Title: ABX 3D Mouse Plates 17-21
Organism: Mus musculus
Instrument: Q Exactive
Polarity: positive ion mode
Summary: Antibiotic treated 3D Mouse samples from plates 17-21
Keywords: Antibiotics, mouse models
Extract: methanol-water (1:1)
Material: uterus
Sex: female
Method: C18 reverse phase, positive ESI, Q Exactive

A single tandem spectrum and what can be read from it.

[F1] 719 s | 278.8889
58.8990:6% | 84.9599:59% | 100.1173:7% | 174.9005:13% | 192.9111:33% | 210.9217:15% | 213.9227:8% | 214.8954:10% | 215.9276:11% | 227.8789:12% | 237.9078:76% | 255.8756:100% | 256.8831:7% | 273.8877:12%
Reads as inorganic or metal-containing ion. Confidence 0.80.
